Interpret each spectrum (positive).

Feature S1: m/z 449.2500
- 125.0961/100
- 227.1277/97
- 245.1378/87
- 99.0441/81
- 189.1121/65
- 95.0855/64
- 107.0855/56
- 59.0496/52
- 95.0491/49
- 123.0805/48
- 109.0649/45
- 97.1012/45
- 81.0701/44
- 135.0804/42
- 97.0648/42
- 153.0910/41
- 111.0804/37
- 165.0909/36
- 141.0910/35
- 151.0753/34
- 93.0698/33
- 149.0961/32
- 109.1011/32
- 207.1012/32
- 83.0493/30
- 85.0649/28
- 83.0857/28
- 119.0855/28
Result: Candidate ion formulas, none certain: C20H37N2O9+ 0.58. The first would be C20H36N2O9 as [M+H]+. Under C20H37N2O9+: peaks explained: 245.1378 C12H21O5+, 227.1277 C12H19O4+, 207.1012 C12H15O3+, 189.1121 C9H17O4+, 165.0909 C10H13O2+, 153.0910 C9H13O2+, 151.0753 C9H11O2+, 149.0961 C10H13O+, 141.0910 C8H13O2+, 119.0855 C9H11+, 111.0804 C7H11O+, 109.1011 C8H13+, 109.0649 C7H9O+, 107.0855 C8H11+, 99.0441 C5H7O2+, 97.1012 C7H13+, 97.0648 C6H9O+, 95.0855 C7H11+, 95.0491 C6H7O+, 93.0698 C7H9+, 85.0649 C5H9O+, 83.0857 C6H11+, 83.0493 C5H7O+, 81.0701 C6H9+, 59.0496 C3H7O+. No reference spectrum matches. tR 2.8 min.

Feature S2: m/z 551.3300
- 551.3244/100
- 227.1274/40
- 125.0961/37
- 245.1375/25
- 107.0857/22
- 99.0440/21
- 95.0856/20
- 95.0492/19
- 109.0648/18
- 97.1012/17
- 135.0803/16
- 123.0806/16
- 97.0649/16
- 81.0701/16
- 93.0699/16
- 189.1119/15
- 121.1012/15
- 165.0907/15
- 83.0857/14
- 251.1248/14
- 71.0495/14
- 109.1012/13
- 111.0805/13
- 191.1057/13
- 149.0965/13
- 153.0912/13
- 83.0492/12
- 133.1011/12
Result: Small ions: 149.0965 C10H13O+, 133.1011 C10H13+, 109.1012 C8H13+, 107.0857 C8H11+, 97.1012 C7H13+, 95.0856 C7H11+, 93.0699 C7H9+, 83.0857 C6H11+, 81.0701 C6H9+, 71.0495 C4H7O+. No formula scored well. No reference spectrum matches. tR 2.8 min.

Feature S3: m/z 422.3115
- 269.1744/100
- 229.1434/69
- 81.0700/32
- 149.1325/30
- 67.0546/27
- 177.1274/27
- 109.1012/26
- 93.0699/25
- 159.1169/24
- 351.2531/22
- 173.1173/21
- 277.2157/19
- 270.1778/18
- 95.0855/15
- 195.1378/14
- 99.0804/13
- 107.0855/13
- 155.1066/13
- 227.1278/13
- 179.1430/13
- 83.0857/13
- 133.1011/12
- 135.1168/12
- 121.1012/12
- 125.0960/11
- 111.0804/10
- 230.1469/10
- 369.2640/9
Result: The ion is C21H44NO7+. tR 2.8 min.
Annotated peaks: 67.0546 = C5H7+; 81.0700 = C6H9+; 83.0857 = C6H11+; 93.0699 = C7H9+; 95.0855 = C7H11+; 99.0804 = C6H11O+; 107.0855 = C8H11+; 109.1012 = C8H13+; 111.0804 = C7H11O+; 133.1011 = C10H13+; 135.1168 = C10H15+; 149.1325 = C11H17+; 155.1066 = C9H15O2+; 159.1169 = C12H15+; 173.1173 = C9H17O3+; 177.1274 = C12H17O+; 179.1430 = C12H19O+; 195.1378 = C12H19O2+; 227.1278 = C12H19O4+; 229.1434 = C12H21O4+; 277.2157 = C18H29O2+; 351.2531 = C21H35O4+ loss of H9NO3; 369.2640 = C21H37O5+ loss of 2 H2O + NH3

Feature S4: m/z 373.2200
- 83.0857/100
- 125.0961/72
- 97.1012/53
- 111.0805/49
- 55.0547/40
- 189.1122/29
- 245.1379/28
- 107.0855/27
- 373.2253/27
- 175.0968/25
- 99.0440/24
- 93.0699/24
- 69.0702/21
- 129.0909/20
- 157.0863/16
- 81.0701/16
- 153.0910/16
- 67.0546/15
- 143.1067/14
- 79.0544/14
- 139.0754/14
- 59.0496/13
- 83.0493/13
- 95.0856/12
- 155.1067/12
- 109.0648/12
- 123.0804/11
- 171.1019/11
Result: Ion formula probably C19H33O7+. tR 2.8 min.
Annotated peaks: 55.0547 = C4H7+; 59.0496 = C3H7O+; 67.0546 = C5H7+; 69.0702 = C5H9+; 79.0544 = C6H7+; 81.0701 = C6H9+; 83.0493 = C5H7O+; 83.0857 = C6H11+; 93.0699 = C7H9+; 95.0856 = C7H11+; 97.1012 = C7H13+; 99.0440 = C5H7O2+; 107.0855 = C8H11+; 109.0648 = C7H9O+; 111.0805 = C7H11O+; 129.0909 = C7H13O2+; 139.0754 = C8H11O2+; 143.1067 = C8H15O2+; 153.0910 = C9H13O2+; 155.1067 = C9H15O2+; 157.0863 = C8H13O3+; 171.1019 = C9H15O3+; 175.0968 = C8H15O4+; 189.1122 = C9H17O4+; 245.1379 = C12H21O5+; 373.2253 = C19H33O7+ (precursor)

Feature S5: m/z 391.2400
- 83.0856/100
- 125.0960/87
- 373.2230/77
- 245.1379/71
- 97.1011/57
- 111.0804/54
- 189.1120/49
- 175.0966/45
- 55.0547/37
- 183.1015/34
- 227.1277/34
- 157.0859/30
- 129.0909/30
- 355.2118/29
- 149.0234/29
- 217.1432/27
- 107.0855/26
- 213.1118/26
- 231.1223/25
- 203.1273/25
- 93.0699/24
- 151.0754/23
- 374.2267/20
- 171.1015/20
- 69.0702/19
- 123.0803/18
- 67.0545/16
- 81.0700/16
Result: Small ions: 107.0855 C8H11+, 97.1011 C7H13+, 93.0699 C7H9+, 83.0856 C6H11+, 81.0700 C6H9+, 69.0702 C5H9+, 67.0545 C5H7+, 55.0547 C4H7+. No formula scored well. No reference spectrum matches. tR 2.8 min.

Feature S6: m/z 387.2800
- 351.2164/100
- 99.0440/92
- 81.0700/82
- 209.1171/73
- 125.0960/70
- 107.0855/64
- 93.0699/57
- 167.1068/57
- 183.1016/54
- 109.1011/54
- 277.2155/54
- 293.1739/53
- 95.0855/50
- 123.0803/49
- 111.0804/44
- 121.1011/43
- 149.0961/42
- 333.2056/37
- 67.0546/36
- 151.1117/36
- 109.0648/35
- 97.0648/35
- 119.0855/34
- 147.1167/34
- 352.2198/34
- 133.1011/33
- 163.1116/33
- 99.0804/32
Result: Small ions: 147.1167 C11H15+, 133.1011 C10H13+, 119.0855 C9H11+, 109.1011 C8H13+, 107.0855 C8H11+, 95.0855 C7H11+, 93.0699 C7H9+, 81.0700 C6H9+, 67.0546 C5H7+. No formula scored well. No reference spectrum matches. tR 2.8 min.

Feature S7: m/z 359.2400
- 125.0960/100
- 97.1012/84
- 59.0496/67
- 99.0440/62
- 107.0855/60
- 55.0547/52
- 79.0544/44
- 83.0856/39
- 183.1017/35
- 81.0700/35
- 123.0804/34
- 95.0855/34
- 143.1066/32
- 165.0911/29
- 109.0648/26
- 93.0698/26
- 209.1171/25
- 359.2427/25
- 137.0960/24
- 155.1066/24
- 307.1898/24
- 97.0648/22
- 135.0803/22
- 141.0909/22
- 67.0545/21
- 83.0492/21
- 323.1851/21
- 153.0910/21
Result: Ion formula probably C19H35O6+. A better scan would help confirm this. tR 2.8 min.
Annotated peaks: 55.0547 = C4H7+; 59.0496 = C3H7O+; 67.0545 = C5H7+; 79.0544 = C6H7+; 81.0700 = C6H9+; 83.0492 = C5H7O+; 83.0856 = C6H11+; 93.0698 = C7H9+; 95.0855 = C7H11+; 97.0648 = C6H9O+; 97.1012 = C7H13+; 99.0440 = C5H7O2+; 107.0855 = C8H11+; 109.0648 = C7H9O+; 137.0960 = C9H13O+; 141.0909 = C8H13O2+; 143.1066 = C8H15O2+; 153.0910 = C9H13O2+; 155.1066 = C9H15O2+; 165.0911 = C10H13O2+; 183.1017 = C10H15O3+; 307.1898 = C18H27O4+ loss of CH8O2; 359.2427 = C19H35O6+ (precursor)

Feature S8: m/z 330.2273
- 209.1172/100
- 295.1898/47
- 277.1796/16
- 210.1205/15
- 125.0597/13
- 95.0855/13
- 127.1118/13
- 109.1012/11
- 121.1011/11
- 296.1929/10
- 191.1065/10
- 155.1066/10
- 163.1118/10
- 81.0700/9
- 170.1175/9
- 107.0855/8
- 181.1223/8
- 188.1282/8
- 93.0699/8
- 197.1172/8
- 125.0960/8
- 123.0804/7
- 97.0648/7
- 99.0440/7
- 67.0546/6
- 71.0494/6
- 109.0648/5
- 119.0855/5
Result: C17H32NO5+; most likely C17H28O5 as [M+NH4]+. No structure assigned. Much of the strong signal is not assigned to this ion. tR 2.9 min.

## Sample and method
Organism or sample type: Homo sapiens
MS platform: Q Exactive
Method: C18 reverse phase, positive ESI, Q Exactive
Extract: ethanol-water (9:1)
Time: day 4
Material: arm skin swab
Keywords: SEED, untargeted metabolomics, fecal
